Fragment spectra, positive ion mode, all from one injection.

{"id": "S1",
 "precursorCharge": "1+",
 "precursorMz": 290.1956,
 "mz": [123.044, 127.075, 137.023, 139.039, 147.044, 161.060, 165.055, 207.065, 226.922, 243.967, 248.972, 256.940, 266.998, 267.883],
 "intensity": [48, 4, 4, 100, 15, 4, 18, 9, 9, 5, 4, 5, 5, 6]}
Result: Not annotated. tR 0.6 min.

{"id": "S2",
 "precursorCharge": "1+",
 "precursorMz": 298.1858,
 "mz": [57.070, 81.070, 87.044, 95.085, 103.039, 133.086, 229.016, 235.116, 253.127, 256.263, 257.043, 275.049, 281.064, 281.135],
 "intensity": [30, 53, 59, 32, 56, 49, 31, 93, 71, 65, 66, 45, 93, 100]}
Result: C12H28NO7+; most likely C12H24O7 as [M+NH4]+. No structure assigned. This scan alone may not settle the call. tR 0.8 min.
Fragment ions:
  57.070 = C4H9+
  81.070 = C6H9+
  87.044 = C4H7O2+
  95.085 = C7H11+
  103.039 = C4H7O3+ (C8H21NO4 lost)
  133.086 = C6H13O3+ (C6H15NO4 lost)
  253.127 = C10H21O7+ (C2H7N lost)

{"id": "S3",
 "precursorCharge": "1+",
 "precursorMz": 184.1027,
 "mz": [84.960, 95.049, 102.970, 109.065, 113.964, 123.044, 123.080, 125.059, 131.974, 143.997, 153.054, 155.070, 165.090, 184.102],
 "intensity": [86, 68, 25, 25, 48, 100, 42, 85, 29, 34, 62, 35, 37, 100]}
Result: Not annotated. tR 0.9 min.

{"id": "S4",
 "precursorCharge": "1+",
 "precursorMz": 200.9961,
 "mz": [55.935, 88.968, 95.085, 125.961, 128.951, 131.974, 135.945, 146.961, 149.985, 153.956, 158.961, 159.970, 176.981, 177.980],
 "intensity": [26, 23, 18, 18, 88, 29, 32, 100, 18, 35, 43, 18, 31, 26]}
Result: Likely inorganic or metal-containing ion. tR 1.9 min.

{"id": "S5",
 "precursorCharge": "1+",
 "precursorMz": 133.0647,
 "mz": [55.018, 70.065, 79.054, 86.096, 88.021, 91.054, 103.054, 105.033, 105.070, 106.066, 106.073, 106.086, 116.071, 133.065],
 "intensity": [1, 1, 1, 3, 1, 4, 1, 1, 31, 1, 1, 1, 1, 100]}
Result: Mass differences fit CO to 105.070, C2H2O to 91.054. By mass alone: 105.070 C8H9+, 91.054 C7H7+, 86.096 C5H12N+. tR 3.6 min.

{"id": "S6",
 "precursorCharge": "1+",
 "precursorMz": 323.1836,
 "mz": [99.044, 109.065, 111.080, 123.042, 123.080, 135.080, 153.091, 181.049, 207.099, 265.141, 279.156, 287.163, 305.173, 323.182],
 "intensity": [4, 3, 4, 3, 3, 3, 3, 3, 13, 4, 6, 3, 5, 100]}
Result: Mass differences fit H2O to 305.173, 2 H2O to 287.163. By mass alone: 153.091 C9H13O2+, 135.080 C9H11O+, 123.080 C8H11O+, 111.080 C7H11O+, 109.065 C7H9O+, 99.044 C5H7O2+. tR 3.7 min.

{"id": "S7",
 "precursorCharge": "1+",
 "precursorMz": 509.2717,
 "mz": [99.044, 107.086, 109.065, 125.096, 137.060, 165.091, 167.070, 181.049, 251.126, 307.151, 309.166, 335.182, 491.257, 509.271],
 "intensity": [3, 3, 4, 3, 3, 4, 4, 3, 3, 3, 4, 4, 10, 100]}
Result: By mass alone: 137.060 C8H9O2+, 109.065 C7H9O+, 107.086 C8H11+, 99.044 C5H7O2+. tR 4.0 min.

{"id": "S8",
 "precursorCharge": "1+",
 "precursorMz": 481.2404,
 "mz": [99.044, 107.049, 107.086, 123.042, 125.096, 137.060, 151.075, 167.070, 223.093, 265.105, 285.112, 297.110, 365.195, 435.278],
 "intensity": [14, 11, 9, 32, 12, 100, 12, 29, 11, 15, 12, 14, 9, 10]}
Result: Best ion formula, uncertain: C23H38NaO9+. This ion alone may not settle the call. tR 4.3 min.
Fragment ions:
  99.044 = C5H7O2+
  107.049 = C7H7O+
  107.086 = C8H11+
  123.042 = C5H8NaO2+
  137.060 = C8H9O2+
  151.075 = C9H11O2+
  167.070 = C9H11O3+
  223.093 = C10H16NaO4+
  265.105 = C12H18NaO5+
  365.195 = C20H29O6+ (C3H9NaO3 lost)

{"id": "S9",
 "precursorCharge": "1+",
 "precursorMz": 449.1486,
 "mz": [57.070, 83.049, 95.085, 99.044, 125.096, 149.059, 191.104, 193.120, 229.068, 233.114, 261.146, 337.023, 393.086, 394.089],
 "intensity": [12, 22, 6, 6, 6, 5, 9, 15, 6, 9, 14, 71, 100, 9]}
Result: Mass differences fit C4H8 to 393.086. By mass alone: 99.044 C5H7O2+, 95.085 C7H11+, 83.049 C5H7O+, 57.070 C4H9+. tR 5.1 min.

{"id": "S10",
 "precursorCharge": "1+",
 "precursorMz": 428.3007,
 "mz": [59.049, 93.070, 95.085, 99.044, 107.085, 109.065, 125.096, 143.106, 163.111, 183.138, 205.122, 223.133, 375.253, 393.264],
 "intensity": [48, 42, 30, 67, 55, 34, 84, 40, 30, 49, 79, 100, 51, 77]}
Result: C23H42NO6+; most likely C23H38O6 as [M+NH4]+. No structure assigned. tR 5.4 min.
Fragment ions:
  59.049 = C3H7O+
  93.070 = C7H9+
  95.085 = C7H11+
  99.044 = C5H7O2+
  107.085 = C8H11+
  109.065 = C7H9O+
  143.106 = C8H15O2+
  163.111 = C11H15O+
  183.138 = C11H19O2+
  205.122 = C13H17O2+
  223.133 = C13H19O3+
  375.253 = C23H35O4+ (2 H2O + NH3 lost)
  393.264 = C23H37O5+ (H2O + NH3 lost)

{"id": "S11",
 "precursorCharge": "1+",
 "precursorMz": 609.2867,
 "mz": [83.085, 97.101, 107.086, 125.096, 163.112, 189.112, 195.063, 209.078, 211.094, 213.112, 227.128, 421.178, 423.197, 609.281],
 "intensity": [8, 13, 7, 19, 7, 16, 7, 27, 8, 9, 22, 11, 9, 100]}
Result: By mass alone: 163.112 C11H15O+, 107.086 C8H11+, 97.101 C7H13+, 83.085 C6H11+. tR 5.5 min.

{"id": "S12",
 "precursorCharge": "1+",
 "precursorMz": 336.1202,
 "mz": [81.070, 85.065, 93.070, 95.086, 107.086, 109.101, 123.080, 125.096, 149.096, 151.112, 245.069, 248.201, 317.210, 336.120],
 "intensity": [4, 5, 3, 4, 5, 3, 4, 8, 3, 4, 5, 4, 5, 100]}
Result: [M+Na]+ of C18H19NO4, probably Coumarin 314, CCOC(=O)c1cc2cc3c4c(c2oc1=O)CCCN4CCC3. Likely class: Coumarins and derivatives. This ion alone may not settle the call. tR 5.5 min.
Fragment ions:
  81.070 = C6H9+
  85.065 = C5H9O+
  93.070 = C7H9+
  95.086 = C7H11+
  107.086 = C8H11+
  109.101 = C8H13+
  123.080 = C8H11O+
  149.096 = C10H13O+ (C8H6NNaO3 lost)
  151.112 = C10H15O+ (C8H4NNaO3 lost)
  336.120 = precursor

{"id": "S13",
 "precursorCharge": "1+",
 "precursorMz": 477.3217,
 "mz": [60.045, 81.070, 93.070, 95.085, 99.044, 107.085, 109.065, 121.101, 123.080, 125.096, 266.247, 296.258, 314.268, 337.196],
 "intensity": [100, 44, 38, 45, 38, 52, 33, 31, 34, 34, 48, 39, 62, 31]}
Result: Best ion formula, uncertain: C28H45O6+. This scan alone may not settle the call. tR 6.0 min.
Fragment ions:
  81.070 = C6H9+
  93.070 = C7H9+
  95.085 = C7H11+
  99.044 = C5H7O2+
  107.085 = C8H11+
  109.065 = C7H9O+
  121.101 = C9H13+
  123.080 = C8H11O+

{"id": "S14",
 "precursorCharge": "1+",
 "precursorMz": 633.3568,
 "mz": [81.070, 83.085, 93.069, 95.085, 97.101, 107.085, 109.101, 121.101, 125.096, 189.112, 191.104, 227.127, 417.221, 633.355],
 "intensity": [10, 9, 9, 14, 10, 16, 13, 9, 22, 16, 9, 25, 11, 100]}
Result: By mass alone: 121.101 C9H13+, 109.101 C8H13+, 107.085 C8H11+, 97.101 C7H13+, 95.085 C7H11+, 93.069 C7H9+, 83.085 C6H11+, 81.070 C6H9+. tR 6.1 min.

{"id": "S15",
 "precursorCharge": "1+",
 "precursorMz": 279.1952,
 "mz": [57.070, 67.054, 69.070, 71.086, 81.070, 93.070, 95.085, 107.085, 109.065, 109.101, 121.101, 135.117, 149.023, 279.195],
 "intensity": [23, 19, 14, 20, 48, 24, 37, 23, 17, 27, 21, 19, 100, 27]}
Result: The ion is C17H27O3+. tR 6.3 min.
Fragment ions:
  57.070 = C4H9+
  67.054 = C5H7+
  69.070 = C5H9+
  71.086 = C5H11+
  81.070 = C6H9+ (C11H18O3 lost)
  93.070 = C7H9+ (C10H18O3 lost)
  95.085 = C7H11+ (C10H16O3 lost)
  107.085 = C8H11+ (C9H16O3 lost)
  109.065 = C7H9O+ (C10H18O2 lost)
  109.101 = C8H13+ (C9H14O3 lost)
  121.101 = C9H13+ (C8H14O3 lost)
  135.117 = C10H15+ (C7H12O3 lost)
  279.195 = precursor

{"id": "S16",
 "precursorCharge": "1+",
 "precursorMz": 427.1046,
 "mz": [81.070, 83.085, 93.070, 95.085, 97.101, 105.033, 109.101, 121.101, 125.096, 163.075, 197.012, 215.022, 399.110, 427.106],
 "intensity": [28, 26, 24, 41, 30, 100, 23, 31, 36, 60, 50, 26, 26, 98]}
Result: Mass differences fit CO to 399.110. By mass alone: 121.101 C9H13+, 109.101 C8H13+, 97.101 C7H13+, 95.085 C7H11+, 93.070 C7H9+, 83.085 C6H11+, 81.070 C6H9+. tR 6.7 min.

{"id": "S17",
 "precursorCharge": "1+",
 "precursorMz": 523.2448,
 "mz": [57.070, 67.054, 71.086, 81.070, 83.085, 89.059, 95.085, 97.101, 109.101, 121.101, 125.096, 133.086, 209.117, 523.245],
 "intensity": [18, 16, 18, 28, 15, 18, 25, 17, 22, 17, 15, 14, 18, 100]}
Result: Tentatively CCCc1ccc(C2OC(C(O)CO)C3OC(c4ccc(CCC)cc4)OC(CCC)C3O2)cc1 (C29H40O6, [M+K]+). This ion alone may not settle the call. tR 7.6 min.
Fragment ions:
  57.070 = C4H9+
  67.054 = C5H7+
  71.086 = C5H11+
  81.070 = C6H9+
  83.085 = C6H11+
  95.085 = C7H11+
  97.101 = C7H13+
  109.101 = C8H13+
  121.101 = C9H13+
  209.117 = C12H17O3+
  523.245 = precursor

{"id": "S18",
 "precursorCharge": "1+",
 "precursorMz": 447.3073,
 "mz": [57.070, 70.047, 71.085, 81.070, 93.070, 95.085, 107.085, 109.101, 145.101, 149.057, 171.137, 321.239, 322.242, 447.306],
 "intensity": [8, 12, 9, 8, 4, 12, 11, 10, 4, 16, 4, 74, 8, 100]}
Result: C25H44NaO5+; most likely C25H44O5 as [M+Na]+. No structure assigned. tR 8.2 min.
Fragment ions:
  57.070 = C4H9+
  71.085 = C5H11+
  81.070 = C6H9+
  93.070 = C7H9+
  95.085 = C7H11+
  107.085 = C8H11+
  109.101 = C8H13+
  145.101 = C11H13+
  149.057 = C7H10NaO2+
  171.137 = C10H19O2+
  321.239 = C18H34NaO3+ (C7H10O2 lost)
  447.306 = precursor

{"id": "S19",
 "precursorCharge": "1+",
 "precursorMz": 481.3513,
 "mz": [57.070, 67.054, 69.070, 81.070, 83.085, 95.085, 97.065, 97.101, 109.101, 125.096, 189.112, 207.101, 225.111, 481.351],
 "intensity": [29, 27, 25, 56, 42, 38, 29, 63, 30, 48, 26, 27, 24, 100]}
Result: Best ion formula, uncertain: C28H49O6+. tR 8.3 min.
Fragment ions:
  57.070 = C4H9+
  67.054 = C5H7+
  69.070 = C5H9+
  81.070 = C6H9+
  83.085 = C6H11+
  95.085 = C7H11+
  97.065 = C6H9O+
  97.101 = C7H13+
  109.101 = C8H13+
  189.112 = C9H17O4+
  207.101 = C12H15O3+
  225.111 = C12H17O4+
  481.351 = precursor

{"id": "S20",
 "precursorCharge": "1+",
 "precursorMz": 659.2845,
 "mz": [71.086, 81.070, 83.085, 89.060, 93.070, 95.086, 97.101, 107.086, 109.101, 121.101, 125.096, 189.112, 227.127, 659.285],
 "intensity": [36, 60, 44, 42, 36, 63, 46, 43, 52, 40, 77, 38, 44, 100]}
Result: Tentatively CC(C)(C)c1ccc(OP2(=O)OCC3(CO2)COP(=O)(Oc2ccc(C(C)(C)C)cc2C(C)(C)C)OC3)c(C(C)(C)C)c1 (C33H50O8P2, [M+Na]+). This ion alone may not settle the call. tR 8.3 min.
Fragment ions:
  71.086 = C5H11+
  81.070 = C6H9+
  83.085 = C6H11+
  93.070 = C7H9+
  95.086 = C7H11+
  97.101 = C7H13+
  107.086 = C8H11+
  109.101 = C8H13+
  121.101 = C9H13+
  189.112 = C9H17O4+
  227.127 = C12H19O4+
  659.285 = precursor

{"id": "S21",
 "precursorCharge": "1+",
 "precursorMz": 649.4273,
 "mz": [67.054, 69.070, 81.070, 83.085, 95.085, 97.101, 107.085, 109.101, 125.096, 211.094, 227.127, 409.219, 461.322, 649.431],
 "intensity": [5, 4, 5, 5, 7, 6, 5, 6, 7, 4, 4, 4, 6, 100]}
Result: By mass alone: 109.101 C8H13+, 107.085 C8H11+, 97.101 C7H13+, 95.085 C7H11+, 83.085 C6H11+, 81.070 C6H9+, 69.070 C5H9+, 67.054 C5H7+. tR 8.6 min.

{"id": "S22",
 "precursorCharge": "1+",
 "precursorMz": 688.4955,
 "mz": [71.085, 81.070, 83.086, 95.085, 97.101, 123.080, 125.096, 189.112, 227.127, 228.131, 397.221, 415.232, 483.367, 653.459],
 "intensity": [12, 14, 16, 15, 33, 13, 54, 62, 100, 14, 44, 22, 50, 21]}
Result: Best ion formula, uncertain: C37H70NO10+. tR 9.0 min.
Fragment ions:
  71.085 = C5H11+
  81.070 = C6H9+
  83.086 = C6H11+
  95.085 = C7H11+
  97.101 = C7H13+
  123.080 = C8H11O+
  189.112 = C9H17O4+
  227.127 = C12H19O4+
  415.232 = C21H35O8+
  483.367 = C28H51O6+

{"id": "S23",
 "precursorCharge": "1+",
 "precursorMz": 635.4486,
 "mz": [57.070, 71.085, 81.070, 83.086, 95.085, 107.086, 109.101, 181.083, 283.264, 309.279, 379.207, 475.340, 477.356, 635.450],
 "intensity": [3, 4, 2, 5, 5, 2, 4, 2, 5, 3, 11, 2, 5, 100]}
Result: C35H64NaO8+; most likely C35H64O8 as [M+Na]+. No structure assigned. tR 9.4 min.
Fragment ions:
  57.070 = C4H9+
  71.085 = C5H11+
  81.070 = C6H9+
  83.086 = C6H11+
  95.085 = C7H11+
  107.086 = C8H11+
  109.101 = C8H13+
  181.083 = C8H14NaO3+
  309.279 = C20H37O2+
  635.450 = precursor

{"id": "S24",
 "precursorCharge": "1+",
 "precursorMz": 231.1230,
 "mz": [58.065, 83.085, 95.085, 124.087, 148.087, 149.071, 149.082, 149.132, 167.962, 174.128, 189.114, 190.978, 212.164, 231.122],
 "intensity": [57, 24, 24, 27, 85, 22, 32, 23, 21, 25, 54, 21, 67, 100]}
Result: By mass alone: 149.082 C7H9N4+, 148.087 C8H10N3+, 124.087 C6H10N3+, 95.085 C7H11+, 83.085 C6H11+, 58.065 C3H8N+. tR 9.7 min.

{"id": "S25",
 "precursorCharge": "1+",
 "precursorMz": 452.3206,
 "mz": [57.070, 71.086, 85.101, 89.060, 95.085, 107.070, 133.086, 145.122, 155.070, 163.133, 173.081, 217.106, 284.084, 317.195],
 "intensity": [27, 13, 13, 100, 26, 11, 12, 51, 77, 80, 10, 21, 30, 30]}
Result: Tentatively Bis[2-(2-butoxyethoxy)ethyl] hexandioate, CCCCOCCOCCOC(=O)CCCCC(=O)OCCOCCOCCCC (C22H42O8, [M+NH4]+). tR 9.7 min.
Fragment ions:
  57.070 = C4H9+
  71.086 = C5H11+
  85.101 = C6H13+
  89.060 = C4H9O2+
  95.085 = C7H11+
  107.070 = C4H11O3+
  133.086 = C6H13O3+
  145.122 = C8H17O2+
  155.070 = C8H11O3+
  163.133 = C8H19O3+
  173.081 = C8H13O4+
  217.106 = C10H17O5+
Ranked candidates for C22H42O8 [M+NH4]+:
  69% Bis[2-(2-butoxyethoxy)ethyl] hexandioate, CCCCOCCOCCOC(=O)CCCCC(=O)OCCOCCOCCCC
  31% none of these

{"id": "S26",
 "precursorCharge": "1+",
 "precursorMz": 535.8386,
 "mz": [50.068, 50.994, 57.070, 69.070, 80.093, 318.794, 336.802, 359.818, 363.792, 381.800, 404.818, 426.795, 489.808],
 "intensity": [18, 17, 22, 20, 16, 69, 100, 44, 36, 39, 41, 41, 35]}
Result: Likely inorganic or metal-containing ion. tR 9.7 min.

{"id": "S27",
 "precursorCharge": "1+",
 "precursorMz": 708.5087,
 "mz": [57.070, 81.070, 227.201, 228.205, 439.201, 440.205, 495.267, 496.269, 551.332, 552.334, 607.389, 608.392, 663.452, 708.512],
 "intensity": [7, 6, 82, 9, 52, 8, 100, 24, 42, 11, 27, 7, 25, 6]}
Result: Mass differences fit C2H7N to 663.452. By mass alone: 81.070 C6H9+, 57.070 C4H9+. tR 9.9 min.

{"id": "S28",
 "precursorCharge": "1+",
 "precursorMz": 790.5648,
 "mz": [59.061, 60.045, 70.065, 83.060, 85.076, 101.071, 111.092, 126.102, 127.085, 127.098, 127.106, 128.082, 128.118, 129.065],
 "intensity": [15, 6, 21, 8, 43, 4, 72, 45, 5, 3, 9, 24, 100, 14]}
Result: By mass alone: 129.065 C5H9N2O2+, 128.118 C6H14N3+, 128.082 C5H10N3O+, 126.102 C6H12N3+, 111.092 C6H11N2+, 85.076 C4H9N2+, 83.060 C4H7N2+, 70.065 C4H8N+, 60.045 C2H6NO+, 59.061 C2H7N2+. tR 11.3 min.

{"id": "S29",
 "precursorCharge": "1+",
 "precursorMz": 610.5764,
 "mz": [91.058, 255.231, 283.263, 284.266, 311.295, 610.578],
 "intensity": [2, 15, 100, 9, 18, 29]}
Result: Best ion formula, uncertain: C38H76NO4+. tR 11.9 min.
Fragment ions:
  255.231 = C16H31O2+
  283.263 = C18H35O2+
  311.295 = C20H39O2+
  610.578 = precursor
Ranked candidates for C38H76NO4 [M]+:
  20% bis(2-hexadecanoyloxyethyl)-dimethylazanium, CCCCCCCCCCCCCCCC(=O)OCC[N+](C)(C)CCOC(=O)CCCCCCCCCCCCCCC
  80% none of these

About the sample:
Source given for the study: built environment
Mass spectrometer: Q Exactive
Extract: 50% ethanol
Method: C18 positive ESI Q Exactive Plus
Data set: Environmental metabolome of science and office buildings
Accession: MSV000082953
